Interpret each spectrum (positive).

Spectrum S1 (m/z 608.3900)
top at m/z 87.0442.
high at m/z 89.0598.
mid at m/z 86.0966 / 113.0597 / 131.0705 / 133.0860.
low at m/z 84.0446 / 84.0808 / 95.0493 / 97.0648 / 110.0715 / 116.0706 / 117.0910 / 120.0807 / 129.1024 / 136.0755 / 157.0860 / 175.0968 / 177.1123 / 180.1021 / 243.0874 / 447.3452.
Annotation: Ranked ion formulas (unconfirmed): C32H54N3O8+, score 0.46. Fragments with one fitting formula: 133.0860 C6H13O3+, 131.0705 C6H11O3+, 129.1024 C6H13N2O+, 120.0807 C8H10N+, 117.0910 C6H13O2+, 116.0706 C5H10NO2+, 113.0597 C6H9O2+, 95.0493 C6H7O+, 89.0598 C4H9O2+, 87.0442 C4H7O2+, 86.0966 C5H12N+, 84.0808 C5H10N+. Possible markers: 133.0860 (polyethylene glycol unit), 89.0598 (polyethylene glycol unit), 86.0966 (leucine or isoleucine immonium). Retention time: 5.2 min.

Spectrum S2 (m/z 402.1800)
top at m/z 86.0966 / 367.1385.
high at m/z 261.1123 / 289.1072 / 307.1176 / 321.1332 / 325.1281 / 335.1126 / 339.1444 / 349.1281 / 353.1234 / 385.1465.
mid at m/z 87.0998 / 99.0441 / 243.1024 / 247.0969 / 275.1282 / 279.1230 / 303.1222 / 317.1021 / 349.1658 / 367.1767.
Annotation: Reads as metal adduct ion. Retention time: 5.2 min.

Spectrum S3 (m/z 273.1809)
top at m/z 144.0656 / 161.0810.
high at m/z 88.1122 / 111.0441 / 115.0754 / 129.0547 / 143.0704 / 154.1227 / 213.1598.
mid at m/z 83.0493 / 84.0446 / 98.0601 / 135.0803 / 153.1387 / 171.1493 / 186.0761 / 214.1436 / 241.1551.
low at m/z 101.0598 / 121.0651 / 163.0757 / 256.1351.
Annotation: Best ion formula, uncertain: C13H25N2O4+. Retention time: 5.3 min.
Annotated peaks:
241.1551 C12H21N2O3+ (CH4O lost)
214.1436 C11H20NO3+ (C2H5NO lost)
213.1598 C11H21N2O2+ (C2H4O2 lost)
186.0761 C8H12NO4+ (C5H13N lost)
171.1493 C9H19N2O+ (C4H6O3 lost)
163.0757 C10H11O2+ (C3H14N2O2 lost)
161.0810 C7H13O4+ (C6H12N2 lost)
154.1227 C9H16NO+ (C4H9NO3 lost)
153.1387 C9H17N2+ (C4H8O4 lost)
144.0656 C6H10NO3+ (C7H15NO lost)
143.0704 C7H11O3+ (C6H14N2O lost)
135.0803 C9H11O+ (C4H14N2O3 lost)
129.0547 C6H9O3+ (C7H16N2O lost)
121.0651 C8H9O+ (C5H16N2O3 lost)
115.0754 C6H11O2+ (C7H14N2O2 lost)
111.0441 C6H7O2+ (C7H18N2O2 lost)
101.0598 C5H9O2+ (C8H16N2O2 lost)
98.0601 C5H8NO+ (C8H17NO3 lost)
88.1122 C5H14N+ (C8H11NO4 lost)
84.0446 C4H6NO+ (C9H19NO3 lost)
83.0493 C5H7O+ (C8H18N2O3 lost)

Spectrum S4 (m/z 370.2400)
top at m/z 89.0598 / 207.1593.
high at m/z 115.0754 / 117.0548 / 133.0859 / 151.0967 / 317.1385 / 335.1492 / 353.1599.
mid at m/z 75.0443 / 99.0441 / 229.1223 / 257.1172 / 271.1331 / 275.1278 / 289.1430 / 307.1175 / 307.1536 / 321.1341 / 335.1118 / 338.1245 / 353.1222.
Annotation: Fragments with one fitting formula: 151.0967 C6H15O4+, 133.0859 C6H13O3+, 117.0548 C5H9O3+, 115.0754 C6H11O2+, 99.0441 C5H7O2+, 89.0598 C4H9O2+, 75.0443 C3H7O2+. Possible markers: 133.0859 (polyethylene glycol unit), 89.0598 (polyethylene glycol unit). Retention time: 5.3 min.

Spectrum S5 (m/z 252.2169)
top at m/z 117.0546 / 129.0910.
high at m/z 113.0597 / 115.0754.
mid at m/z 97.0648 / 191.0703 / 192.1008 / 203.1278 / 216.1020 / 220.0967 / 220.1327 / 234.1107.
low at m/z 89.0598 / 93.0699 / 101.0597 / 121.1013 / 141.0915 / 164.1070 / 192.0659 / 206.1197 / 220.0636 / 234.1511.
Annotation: Ion C12H30NO4+, likely [M+NH4]+ of C12H26O4; structure open. Class: Organooxygen compounds. This scan alone may not settle the call. Retention time: 5.3 min.
Annotated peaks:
129.0910 C7H13O2+ (C5H17NO2 lost)
121.1013 C9H13+ (C3H17NO4 lost)
117.0546 C5H9O3+ (C7H21NO lost)
115.0754 C6H11O2+ (C6H19NO2 lost)
113.0597 C6H9O2+ (C6H21NO2 lost)
101.0597 C5H9O2+ (C7H21NO2 lost)
97.0648 C6H9O+ (C6H21NO3 lost)
93.0699 C7H9+ (C5H21NO4 lost)
89.0598 C4H9O2+ (C8H21NO2 lost)

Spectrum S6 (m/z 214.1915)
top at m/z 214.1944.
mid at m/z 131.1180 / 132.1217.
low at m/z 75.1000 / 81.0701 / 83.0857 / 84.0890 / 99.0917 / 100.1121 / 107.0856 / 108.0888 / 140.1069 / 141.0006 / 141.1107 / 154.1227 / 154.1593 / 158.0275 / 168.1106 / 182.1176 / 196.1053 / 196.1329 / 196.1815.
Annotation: Mass differences fit H2O to 196.1815. Fragments with one fitting formula: 154.1593 C10H20N+, 154.1227 C9H16NO+, 140.1069 C8H14NO+, 131.1180 C6H15N2O+, 100.1121 C6H14N+, 99.0917 C5H11N2+, 83.0857 C6H11+, 81.0701 C6H9+. Retention time: 5.3 min.

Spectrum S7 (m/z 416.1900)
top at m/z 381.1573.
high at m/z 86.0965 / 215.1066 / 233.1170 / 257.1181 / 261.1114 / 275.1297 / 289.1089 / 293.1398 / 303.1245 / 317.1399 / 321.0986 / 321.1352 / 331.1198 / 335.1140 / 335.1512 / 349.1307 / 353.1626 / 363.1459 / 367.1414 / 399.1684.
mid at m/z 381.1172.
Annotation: Best ion formula, uncertain: C19H30NO9+. This scan alone may not settle the call. Retention time: 5.3 min.

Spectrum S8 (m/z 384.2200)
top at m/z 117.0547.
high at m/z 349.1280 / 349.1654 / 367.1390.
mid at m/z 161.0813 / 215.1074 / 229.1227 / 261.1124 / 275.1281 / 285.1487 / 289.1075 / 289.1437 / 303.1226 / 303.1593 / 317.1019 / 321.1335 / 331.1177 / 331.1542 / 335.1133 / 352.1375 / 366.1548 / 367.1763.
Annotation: Likely calcium adduct ion: CaC16H39NO4Cl+. Retention time: 5.3 min.

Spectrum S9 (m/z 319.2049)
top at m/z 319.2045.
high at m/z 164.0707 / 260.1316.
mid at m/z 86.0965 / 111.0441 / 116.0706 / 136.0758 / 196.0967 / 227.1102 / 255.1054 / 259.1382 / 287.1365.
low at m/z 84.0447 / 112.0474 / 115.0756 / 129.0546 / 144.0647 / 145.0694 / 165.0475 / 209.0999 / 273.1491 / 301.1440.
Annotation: Mass differences fit C3H9N to 260.1316. Fragments with one fitting formula: 129.0546 C6H9O3+, 116.0706 C5H10NO2+, 115.0756 C6H11O2+, 111.0441 C6H7O2+, 86.0965 C5H12N+, 84.0447 C4H6NO+. Possible markers: 86.0965 (leucine or isoleucine immonium). Retention time: 5.4 min.

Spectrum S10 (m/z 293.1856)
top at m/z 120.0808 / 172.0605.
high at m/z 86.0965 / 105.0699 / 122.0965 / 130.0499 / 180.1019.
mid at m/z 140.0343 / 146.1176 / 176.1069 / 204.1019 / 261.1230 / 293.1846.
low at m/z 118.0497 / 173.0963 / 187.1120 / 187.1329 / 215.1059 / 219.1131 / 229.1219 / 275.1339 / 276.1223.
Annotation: The ion is C16H25N2O3+. Retention time: 5.4 min.
Annotated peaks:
293.1846 C16H25N2O3+ precursor
229.1219 C15H17O2+ (CH8N2O lost)
219.1131 C12H15N2O2+ (C4H10O lost)
215.1059 C14H15O2+ (C2H10N2O lost)
204.1019 C12H14NO2+ (C4H11NO lost)
187.1329 C10H19O3+ (C6H6N2 lost)
187.1120 C13H15O+ (C3H10N2O2 lost)
180.1019 C10H14NO2+ (C6H11NO lost)
176.1069 C11H14NO+ (C5H11NO2 lost)
173.0963 C12H13O+ (C4H12N2O2 lost)
146.1176 C7H16NO2+ (C9H9NO lost)
140.0343 C6H6NO3+ (C10H19N lost)
130.0499 C5H8NO3+ (C11H17N lost)
122.0965 C8H12N+ (C8H13NO3 lost)
120.0808 C8H10N+ (C8H15NO3 lost)
118.0497 C4H8NO3+ (C12H17N lost)
105.0699 C8H9+ (C8H16N2O3 lost)
86.0965 C5H12N+

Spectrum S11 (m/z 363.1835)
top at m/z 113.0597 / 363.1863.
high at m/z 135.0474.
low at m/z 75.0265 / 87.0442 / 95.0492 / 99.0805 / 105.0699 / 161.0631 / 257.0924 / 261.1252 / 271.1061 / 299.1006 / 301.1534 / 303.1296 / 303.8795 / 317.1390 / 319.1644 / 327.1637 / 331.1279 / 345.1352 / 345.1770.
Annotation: Ranked ion formulas (unconfirmed): C17H31O6S+, score 0.16. Fragments with one fitting formula: 113.0597 C6H9O2+. Retention time: 5.4 min.

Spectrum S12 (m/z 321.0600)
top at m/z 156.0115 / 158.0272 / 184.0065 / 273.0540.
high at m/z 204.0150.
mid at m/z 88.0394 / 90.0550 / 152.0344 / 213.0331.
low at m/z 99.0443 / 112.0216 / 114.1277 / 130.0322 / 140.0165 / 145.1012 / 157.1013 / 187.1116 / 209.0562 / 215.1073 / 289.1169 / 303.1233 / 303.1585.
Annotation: Fragments with one fitting formula: 114.1277 C7H16N+, 99.0443 C5H7O2+, 90.0550 C3H8NO2+, 88.0394 C3H6NO2+. Retention time: 5.4 min.

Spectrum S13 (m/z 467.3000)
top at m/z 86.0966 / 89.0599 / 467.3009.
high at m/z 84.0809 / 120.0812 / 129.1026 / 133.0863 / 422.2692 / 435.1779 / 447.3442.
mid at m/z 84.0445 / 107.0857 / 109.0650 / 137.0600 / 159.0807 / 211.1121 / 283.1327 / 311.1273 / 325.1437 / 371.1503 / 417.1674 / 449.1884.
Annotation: Fragments with one fitting formula: 137.0600 C8H9O2+, 133.0863 C6H13O3+, 129.1026 C6H13N2O+, 120.0812 C8H10N+, 109.0650 C7H9O+, 107.0857 C8H11+, 89.0599 C4H9O2+, 86.0966 C5H12N+, 84.0809 C5H10N+, 84.0445 C4H6NO+. Possible markers: 133.0863 (polyethylene glycol unit), 120.0812 (phenylalanine immonium), 89.0599 (polyethylene glycol unit). Retention time: 5.4 min.

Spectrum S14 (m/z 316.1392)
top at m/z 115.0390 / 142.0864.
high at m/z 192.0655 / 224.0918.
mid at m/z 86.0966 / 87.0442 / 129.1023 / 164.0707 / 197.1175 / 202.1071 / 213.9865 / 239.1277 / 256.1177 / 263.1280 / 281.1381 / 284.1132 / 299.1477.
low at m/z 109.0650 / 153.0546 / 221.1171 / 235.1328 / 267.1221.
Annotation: Best ion formula, uncertain: C14H22NO7+. Retention time: 5.4 min.
Annotated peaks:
284.1132 C13H18NO6+ (CH4O lost)
256.1177 C12H18NO5+ (C2H4O2 lost)
239.1277 C13H19O4+ (CH3NO3 lost)
224.0918 C11H14NO4+ (C3H8O3 lost)
221.1171 C13H17O3+ (CH5NO4 lost)
202.1071 C9H16NO4+ (C5H6O3 lost)
197.1175 C11H17O3+ (C3H5NO4 lost)
164.0707 C9H10NO2+ (C5H12O5 lost)
153.0546 C8H9O3+ (C6H13NO4 lost)
142.0864 C7H12NO2+ (C7H10O5 lost)
115.0390 C5H7O3+
109.0650 C7H9O+
87.0442 C4H7O2+
86.0966 C5H12N+

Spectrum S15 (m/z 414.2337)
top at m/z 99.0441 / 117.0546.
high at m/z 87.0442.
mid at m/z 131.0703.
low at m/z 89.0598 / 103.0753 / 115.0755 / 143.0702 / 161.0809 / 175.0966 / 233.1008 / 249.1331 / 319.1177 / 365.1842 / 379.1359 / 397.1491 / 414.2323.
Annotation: [M+NH4]+ of C17H32O10; a weak lead is COC(=O)CCOCCOCCOCCOCCOCCOCC(=O)OC or something close to it. Retention time: 5.4 min.
Ranked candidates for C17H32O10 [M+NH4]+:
COC(=O)CCOCCOCCOCCOCCOCCOCCC(=O)O, p=0.22
COC(=O)CCOCCOCCOCCOCCOCCOCC(=O)OC, p=0.10
something else, p=0.68
Annotated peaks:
414.2323 C17H36NO10+ precursor
175.0966 C8H15O4+
161.0809 C7H13O4+
131.0703 C6H11O3+
117.0546 C5H9O3+
99.0441 C5H7O2+
87.0442 C4H7O2+

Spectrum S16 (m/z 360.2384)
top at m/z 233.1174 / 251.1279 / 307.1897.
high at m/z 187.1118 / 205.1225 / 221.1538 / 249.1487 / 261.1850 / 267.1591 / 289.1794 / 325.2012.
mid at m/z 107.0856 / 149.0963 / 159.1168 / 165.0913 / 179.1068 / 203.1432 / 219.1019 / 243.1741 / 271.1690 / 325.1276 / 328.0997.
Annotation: Ion C18H34NO6+, likely [M+NH4]+ of C18H30O6; structure open. Retention time: 5.4 min.
Annotated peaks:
325.2012 C18H29O5+ (H2O + NH3 lost)
307.1897 C18H27O4+ (2 H2O + NH3 lost)
289.1794 C18H25O3+ (H9NO3 lost)
271.1690 C18H23O2+ (H11NO4 lost)
267.1591 C15H23O4+ (C3H11NO2 lost)
261.1850 C17H25O2+ (CH9NO4 lost)
249.1487 C15H21O3+ (C3H13NO3 lost)
243.1741 C17H23O+ (CH11NO5 lost)
187.1118 C13H15O+ (C5H19NO5 lost)
179.1068 C11H15O2+ (C7H19NO4 lost)
165.0913 C10H13O2+ (C8H21NO4 lost)
159.1168 C12H15+
149.0963 C10H13O+
107.0856 C8H11+

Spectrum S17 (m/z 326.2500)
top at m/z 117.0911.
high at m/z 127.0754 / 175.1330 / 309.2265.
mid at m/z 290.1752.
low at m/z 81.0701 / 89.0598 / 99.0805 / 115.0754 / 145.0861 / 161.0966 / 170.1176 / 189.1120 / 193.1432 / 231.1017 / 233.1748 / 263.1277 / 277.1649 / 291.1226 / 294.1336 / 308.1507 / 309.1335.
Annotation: Fragments with one fitting formula: 117.0911 C6H13O2+, 115.0754 C6H11O2+. Retention time: 5.5 min.

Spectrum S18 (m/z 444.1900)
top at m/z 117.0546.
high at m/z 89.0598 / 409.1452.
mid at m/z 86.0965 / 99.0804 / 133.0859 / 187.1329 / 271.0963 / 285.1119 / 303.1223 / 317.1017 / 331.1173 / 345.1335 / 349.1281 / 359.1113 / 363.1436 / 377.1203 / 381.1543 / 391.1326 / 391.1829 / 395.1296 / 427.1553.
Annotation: Fragments with one fitting formula: 133.0859 C6H13O3+, 117.0546 C5H9O3+, 99.0804 C6H11O+, 89.0598 C4H9O2+, 86.0965 C5H12N+. Possible markers: 89.0598 (polyethylene glycol unit), 86.0965 (leucine or isoleucine immonium). Retention time: 5.5 min.

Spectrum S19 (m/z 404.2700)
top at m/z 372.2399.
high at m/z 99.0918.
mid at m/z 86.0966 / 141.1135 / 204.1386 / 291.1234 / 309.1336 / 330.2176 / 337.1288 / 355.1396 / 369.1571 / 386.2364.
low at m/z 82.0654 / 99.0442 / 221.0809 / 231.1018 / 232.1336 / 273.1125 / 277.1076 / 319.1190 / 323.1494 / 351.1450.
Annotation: Fragments with one fitting formula: 141.1135 C6H13N4+, 99.0918 C5H11N2+, 99.0442 C5H7O2+, 86.0966 C5H12N+, 82.0654 C5H8N+. Possible markers: 86.0966 (leucine or isoleucine immonium). Retention time: 5.5 min.

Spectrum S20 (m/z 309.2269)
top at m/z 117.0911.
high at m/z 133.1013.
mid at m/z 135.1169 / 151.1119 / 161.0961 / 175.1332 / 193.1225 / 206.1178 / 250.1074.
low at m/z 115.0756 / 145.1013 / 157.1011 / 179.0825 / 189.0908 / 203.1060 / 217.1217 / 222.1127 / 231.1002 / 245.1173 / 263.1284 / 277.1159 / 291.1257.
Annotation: Ion C15H33O6+, likely [M+H]+ of C15H32O6; structure open. This scan alone may not settle the call. Retention time: 5.5 min.
Annotated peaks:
193.1225 C12H17O2+ (C3H16O4 lost)
175.1332 C9H19O3+ (C6H14O3 lost)
161.0961 C11H13O+ (C4H20O5 lost)
157.1011 C12H13+ (C3H20O6 lost)
151.1119 C10H15O+ (C5H18O5 lost)
145.1013 C11H13+ (C4H20O6 lost)
135.1169 C10H15+ (C5H18O6 lost)
133.1013 C10H13+ (C5H20O6 lost)
117.0911 C6H13O2+ (C9H20O4 lost)
115.0756 C6H11O2+ (C9H22O4 lost)

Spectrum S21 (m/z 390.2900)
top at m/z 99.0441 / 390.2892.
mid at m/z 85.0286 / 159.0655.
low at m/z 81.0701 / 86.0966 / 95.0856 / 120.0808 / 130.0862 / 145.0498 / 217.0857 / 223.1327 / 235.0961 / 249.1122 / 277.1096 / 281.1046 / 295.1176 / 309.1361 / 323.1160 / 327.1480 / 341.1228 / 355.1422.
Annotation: Fragments with one fitting formula: 159.0655 C7H11O4+, 145.0498 C6H9O4+, 130.0862 C6H12NO2+, 99.0441 C5H7O2+, 95.0856 C7H11+, 86.0966 C5H12N+, 85.0286 C4H5O2+, 81.0701 C6H9+. Retention time: 5.5 min.

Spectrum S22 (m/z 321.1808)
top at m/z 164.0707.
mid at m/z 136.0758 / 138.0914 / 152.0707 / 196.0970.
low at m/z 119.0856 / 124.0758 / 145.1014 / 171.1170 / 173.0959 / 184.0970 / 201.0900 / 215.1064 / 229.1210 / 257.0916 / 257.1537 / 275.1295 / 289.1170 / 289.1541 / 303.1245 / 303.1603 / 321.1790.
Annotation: Best ion formula, uncertain: C17H25N2O4+. Retention time: 5.5 min.
Annotated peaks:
321.1790 C17H25N2O4+ precursor
289.1541 C16H21N2O3+ (CH4O lost)
196.0970 C10H14NO3+ (C7H11NO lost)
184.0970 C9H14NO3+ (C8H11NO lost)
164.0707 C9H10NO2+ (C8H15NO2 lost)
152.0707 C8H10NO2+ (C9H15NO2 lost)
138.0914 C8H12NO+ (C9H13NO3 lost)
136.0758 C8H10NO+ (C9H15NO3 lost)
124.0758 C7H10NO+ (C10H15NO3 lost)

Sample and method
Source given for the study: environmental samples
Mass spectrometer: Q Exactive
Run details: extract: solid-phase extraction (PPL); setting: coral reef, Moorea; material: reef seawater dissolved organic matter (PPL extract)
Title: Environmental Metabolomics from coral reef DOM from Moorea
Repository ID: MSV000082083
